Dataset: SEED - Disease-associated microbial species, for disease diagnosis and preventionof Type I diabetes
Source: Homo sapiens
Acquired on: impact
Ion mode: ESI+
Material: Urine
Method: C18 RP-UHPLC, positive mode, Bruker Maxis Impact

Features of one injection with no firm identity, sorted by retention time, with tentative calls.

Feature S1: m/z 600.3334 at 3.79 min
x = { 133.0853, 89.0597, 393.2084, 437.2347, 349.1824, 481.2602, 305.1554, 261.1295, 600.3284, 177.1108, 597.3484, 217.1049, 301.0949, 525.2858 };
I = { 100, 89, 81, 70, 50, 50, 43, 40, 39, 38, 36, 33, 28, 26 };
Low-mass fragments fit 89.0597 C4H9O2+. Often a marker: 89.0597 (polyethylene glycol unit); isomers are possible. Formula: undetermined. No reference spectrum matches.

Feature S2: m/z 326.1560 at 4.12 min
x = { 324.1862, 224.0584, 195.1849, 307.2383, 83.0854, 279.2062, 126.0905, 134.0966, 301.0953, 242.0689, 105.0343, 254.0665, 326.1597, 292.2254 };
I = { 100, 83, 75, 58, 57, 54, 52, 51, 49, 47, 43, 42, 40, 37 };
Low-mass fragments fit 134.0966 C9H12N+, 83.0854 C6H11+. Formula: undetermined. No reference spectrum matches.

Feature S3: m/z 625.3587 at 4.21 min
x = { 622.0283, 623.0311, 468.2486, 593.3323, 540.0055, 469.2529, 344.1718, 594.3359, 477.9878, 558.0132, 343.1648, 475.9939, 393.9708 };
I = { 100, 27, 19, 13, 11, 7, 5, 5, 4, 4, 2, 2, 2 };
Best ion formula, uncertain: C34H49N4O7+. This scan alone may not settle the call. Much of the strong signal is not assigned to this ion.

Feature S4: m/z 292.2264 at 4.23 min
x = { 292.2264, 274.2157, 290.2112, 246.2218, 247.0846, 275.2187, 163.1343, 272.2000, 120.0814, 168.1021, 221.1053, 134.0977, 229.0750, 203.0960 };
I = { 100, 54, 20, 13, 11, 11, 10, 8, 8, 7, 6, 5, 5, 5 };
Ion C18H30NO2+, likely [M+H]+ of C18H29NO2; structure open. Estimated probability 0.83.
Fragment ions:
120.0814 = C8H10N+
163.1343 = C11H17N+•
168.1021 = C9H14NO2+
246.2218 = C17H28N+ (loss of CH2O2)
274.2157 = C18H28NO+ (loss of H2O)
292.2264 = C18H30NO2+ (precursor)

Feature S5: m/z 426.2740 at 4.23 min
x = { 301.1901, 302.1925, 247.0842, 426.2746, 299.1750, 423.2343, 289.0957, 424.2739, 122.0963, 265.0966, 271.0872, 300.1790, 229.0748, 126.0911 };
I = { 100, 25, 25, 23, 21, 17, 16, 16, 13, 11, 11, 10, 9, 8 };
Low-mass fragments fit 122.0963 C8H12N+. Formula: undetermined. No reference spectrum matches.

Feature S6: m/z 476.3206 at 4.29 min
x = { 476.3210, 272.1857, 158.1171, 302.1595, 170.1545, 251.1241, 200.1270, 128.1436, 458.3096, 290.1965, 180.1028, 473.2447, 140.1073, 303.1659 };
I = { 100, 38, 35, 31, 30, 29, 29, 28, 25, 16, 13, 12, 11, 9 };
Mass differences fit H2O to 458.3096. Low-mass fragments fit 170.1545 C10H20NO+, 140.1073 C8H14NO+, 128.1436 C8H18N+. Formula: undetermined. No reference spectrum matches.

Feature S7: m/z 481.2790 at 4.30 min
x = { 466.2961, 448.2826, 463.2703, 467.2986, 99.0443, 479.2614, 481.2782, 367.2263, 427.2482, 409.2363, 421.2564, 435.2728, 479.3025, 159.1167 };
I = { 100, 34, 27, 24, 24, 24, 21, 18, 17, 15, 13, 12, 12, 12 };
Best ion formula, uncertain: C26H41O8+. This scan alone may not settle the call.

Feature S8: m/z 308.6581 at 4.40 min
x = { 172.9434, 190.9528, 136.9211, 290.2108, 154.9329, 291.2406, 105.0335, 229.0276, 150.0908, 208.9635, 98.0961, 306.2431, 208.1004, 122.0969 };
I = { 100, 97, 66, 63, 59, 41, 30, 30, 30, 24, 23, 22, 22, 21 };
Low-mass fragments fit 98.0961 C6H12N+. Formula: undetermined. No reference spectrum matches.

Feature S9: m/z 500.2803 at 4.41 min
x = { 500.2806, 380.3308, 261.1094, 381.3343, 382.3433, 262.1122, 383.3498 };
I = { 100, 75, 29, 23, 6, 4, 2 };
Ion C27H43NNaO4S+, likely [M+Na]+ of C27H43NO4S; structure open. Estimated probability 0.73.
Fragment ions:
261.1094 = C13H18NaO4+
380.3308 = C25H43NNa+
500.2806 = C27H43NNaO4S+ (precursor)
Ranked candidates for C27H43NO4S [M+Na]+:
CC1CCC2C(C)C3C(CC4C5CC=C6CC(OS(=O)(=O)O)CCC6(C)C5CCC43C)N2C1 (in silico): 7%
CC1CCC2C(C)C3CCC4=C5CCC6CC(OS(=O)(=O)O)CCC6(C)C5CC4C3CN2C1 (in silico): 4%
something else: 89%

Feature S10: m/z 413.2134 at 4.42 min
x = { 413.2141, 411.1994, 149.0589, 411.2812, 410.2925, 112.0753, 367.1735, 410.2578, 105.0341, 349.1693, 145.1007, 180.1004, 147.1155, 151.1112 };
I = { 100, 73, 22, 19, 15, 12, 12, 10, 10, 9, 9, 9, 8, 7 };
Best ion formula, uncertain: C19H34NaO8+. Another ion of the same compound would help confirm this.

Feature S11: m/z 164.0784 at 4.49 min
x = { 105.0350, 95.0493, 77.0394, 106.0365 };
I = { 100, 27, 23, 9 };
The ion is C10H11O2+. The selected precursor is its M+1 isotope peak.

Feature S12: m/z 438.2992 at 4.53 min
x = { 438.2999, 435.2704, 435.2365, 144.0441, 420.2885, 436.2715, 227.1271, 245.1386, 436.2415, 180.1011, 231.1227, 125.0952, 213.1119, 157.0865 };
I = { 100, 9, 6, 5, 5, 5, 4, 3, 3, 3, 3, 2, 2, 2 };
Mass differences fit H2O to 420.2885. Low-mass fragments fit 157.0865 C8H13O3+. Formula: undetermined. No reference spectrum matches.

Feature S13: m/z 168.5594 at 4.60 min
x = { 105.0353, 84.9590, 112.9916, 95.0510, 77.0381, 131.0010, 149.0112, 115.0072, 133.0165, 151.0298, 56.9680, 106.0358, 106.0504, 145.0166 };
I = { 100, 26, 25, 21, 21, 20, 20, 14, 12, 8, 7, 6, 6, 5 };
Formula: undetermined. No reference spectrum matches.

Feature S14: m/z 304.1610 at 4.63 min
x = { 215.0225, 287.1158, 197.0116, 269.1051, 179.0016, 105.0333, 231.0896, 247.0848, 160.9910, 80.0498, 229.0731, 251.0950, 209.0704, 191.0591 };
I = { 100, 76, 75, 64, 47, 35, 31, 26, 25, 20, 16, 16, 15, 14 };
Low-mass fragments fit 80.0498 C5H6N+. Formula: undetermined. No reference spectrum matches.

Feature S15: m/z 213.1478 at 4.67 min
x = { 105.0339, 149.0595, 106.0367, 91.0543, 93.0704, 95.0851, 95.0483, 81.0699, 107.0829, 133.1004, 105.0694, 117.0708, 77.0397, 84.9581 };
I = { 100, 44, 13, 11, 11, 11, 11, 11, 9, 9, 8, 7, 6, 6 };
The ion is C12H21O3+. This scan alone may not settle the call. Estimated probability 0.97.
Fragment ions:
81.0699 = C6H9+
91.0543 = C7H7+
93.0704 = C7H9+
95.0483 = C6H7O+
95.0851 = C7H11+
105.0339 = C7H5O+
105.0694 = C8H9+
117.0708 = C9H9+ (loss of C3H12O3)
133.1004 = C10H13+ (loss of C2H8O3)

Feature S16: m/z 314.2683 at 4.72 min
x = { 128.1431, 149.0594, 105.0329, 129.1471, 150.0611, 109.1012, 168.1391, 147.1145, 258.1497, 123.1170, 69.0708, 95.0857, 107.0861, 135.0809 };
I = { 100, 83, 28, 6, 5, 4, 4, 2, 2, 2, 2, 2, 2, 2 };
Best ion formula, uncertain: C18H36NO3+. This scan alone may not settle the call. Estimated probability 0.77.
Fragment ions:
105.0329 = C7H5O+
109.1012 = C8H13+
128.1431 = C8H18N+
168.1391 = C10H18NO+

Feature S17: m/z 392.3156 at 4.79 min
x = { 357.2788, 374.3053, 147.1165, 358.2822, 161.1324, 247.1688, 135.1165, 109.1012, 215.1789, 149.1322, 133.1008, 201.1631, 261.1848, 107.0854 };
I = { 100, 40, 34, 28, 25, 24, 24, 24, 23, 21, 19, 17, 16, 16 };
Tentatively CC(CCC(=O)O)C1CCC2C3C(O)CC4CC(N)CCC4(C)C3CCC12C or a related isomer (C24H41NO3, [M+H]+). Class: Steroids and steroid derivatives. Estimated probability 0.51.
Fragment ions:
107.0854 = C8H11+
109.1012 = C8H13+
133.1008 = C10H13+
135.1165 = C10H15+
147.1165 = C11H15+
149.1322 = C11H17+
161.1324 = C12H17+
201.1631 = C15H21+
215.1789 = C16H23+
247.1688 = C16H23O2+
261.1848 = C17H25O2+
357.2788 = C24H37O2+ (loss of H2O + NH3)
374.3053 = C24H40NO2+ (loss of H2O)
Ranked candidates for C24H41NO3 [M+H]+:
CC(CCC(=O)O)C1CCC2C3C(O)CC4CC(N)CCC4(C)C3CCC12C: 12%
CC(CCC(=O)O)C1CCC2C3CCC4CC(N)CCC4(C)C3CC(O)C12C: 8%
something else: 80%

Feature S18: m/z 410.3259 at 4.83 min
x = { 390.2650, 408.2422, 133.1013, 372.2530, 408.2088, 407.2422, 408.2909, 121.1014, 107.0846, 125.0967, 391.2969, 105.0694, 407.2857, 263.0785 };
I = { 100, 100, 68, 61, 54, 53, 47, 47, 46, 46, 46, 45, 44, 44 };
Best ion formula, uncertain: C24H44NO4+.

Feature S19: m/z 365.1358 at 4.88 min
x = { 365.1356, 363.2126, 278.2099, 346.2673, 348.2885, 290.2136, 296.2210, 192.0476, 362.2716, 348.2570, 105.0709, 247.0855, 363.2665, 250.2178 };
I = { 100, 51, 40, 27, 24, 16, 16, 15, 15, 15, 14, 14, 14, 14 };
The ion is C20H22NaO5+. Another ion of the same compound would help confirm this.

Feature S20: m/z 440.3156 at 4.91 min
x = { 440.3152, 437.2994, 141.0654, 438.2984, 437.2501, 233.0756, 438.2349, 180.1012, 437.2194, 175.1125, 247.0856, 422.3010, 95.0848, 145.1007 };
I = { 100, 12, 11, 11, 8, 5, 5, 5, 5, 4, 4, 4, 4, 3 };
Best ion formula, uncertain: C28H42NO3+.

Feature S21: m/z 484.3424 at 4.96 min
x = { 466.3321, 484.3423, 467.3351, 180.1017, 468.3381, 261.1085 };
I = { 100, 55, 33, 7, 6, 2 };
Ion C30H46NO4+, likely [M+H]+ of C30H45NO4; structure open. Estimated probability 0.81.
Fragment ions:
180.1017 = C10H14NO2+
466.3321 = C30H44NO3+ (loss of H2O)
484.3423 = C30H46NO4+ (precursor)

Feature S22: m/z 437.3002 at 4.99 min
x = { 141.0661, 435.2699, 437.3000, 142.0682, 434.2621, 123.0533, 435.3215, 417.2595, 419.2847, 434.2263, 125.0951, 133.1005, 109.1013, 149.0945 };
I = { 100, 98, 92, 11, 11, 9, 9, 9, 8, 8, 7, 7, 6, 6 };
Low-mass fragments fit 133.1005 C10H13+, 109.1013 C8H13+. Formula: undetermined. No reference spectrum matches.

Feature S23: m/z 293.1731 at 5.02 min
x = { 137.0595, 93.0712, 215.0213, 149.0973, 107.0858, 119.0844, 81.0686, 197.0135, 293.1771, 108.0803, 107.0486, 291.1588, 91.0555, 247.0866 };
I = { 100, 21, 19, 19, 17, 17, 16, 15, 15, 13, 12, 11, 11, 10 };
Low-mass fragments fit 108.0803 C7H10N+, 107.0858 C8H11+. Ranked ion formulas (unconfirmed): C17H25O4+ 0.20. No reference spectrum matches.

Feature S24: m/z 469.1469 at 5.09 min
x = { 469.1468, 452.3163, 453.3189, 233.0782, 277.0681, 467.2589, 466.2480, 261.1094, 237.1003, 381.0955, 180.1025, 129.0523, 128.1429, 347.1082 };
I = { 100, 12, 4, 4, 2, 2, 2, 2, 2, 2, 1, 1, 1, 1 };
The ion is C23H26NaO9+. This scan alone may not settle the call.

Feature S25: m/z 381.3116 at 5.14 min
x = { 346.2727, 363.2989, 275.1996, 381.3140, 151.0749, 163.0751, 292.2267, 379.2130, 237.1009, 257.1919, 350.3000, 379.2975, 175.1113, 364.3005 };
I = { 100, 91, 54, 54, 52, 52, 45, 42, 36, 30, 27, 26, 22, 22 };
Mass differences fit H2O to 363.2989, H2O + NH3 to 346.2727. Ranked ion formulas (unconfirmed): C22H41N2O3+ 0.88. If right, neutral C22H40N2O3, [M+H]+. Assuming C22H41N2O3+: fragments: 363.2989 C22H39N2O2+, 346.2727 C22H36NO2+, 292.2267 C18H30NO2+, 175.1113 C12H15O+, 163.0751 C10H11O2+, 151.0749 C9H11O2+. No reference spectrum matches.

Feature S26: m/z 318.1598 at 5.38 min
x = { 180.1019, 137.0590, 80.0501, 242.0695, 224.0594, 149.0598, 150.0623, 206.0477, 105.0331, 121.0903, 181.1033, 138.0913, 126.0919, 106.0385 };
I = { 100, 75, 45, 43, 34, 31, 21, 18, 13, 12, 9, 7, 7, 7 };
Low-mass fragments fit 126.0919 C7H12NO+, 80.0501 C5H6N+. Formula: undetermined. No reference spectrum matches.

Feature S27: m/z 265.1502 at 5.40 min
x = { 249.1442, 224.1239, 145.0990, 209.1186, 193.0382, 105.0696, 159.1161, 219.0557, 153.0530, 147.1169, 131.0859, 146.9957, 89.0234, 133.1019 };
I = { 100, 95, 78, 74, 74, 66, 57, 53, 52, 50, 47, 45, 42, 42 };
Formula: undetermined. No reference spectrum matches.

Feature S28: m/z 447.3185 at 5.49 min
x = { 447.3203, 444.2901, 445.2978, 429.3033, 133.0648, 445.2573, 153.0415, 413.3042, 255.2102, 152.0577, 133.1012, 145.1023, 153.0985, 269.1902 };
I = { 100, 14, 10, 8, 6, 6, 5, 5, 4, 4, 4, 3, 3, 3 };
Low-mass fragments fit 133.1012 C10H13+. Formula: undetermined. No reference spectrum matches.

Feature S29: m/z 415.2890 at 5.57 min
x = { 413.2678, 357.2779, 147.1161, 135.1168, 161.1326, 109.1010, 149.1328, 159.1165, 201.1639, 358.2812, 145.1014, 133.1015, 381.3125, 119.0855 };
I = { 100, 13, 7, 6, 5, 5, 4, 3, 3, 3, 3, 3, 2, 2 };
Low-mass fragments fit 147.1161 C11H15+, 135.1168 C10H15+. Formula: undetermined. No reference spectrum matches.
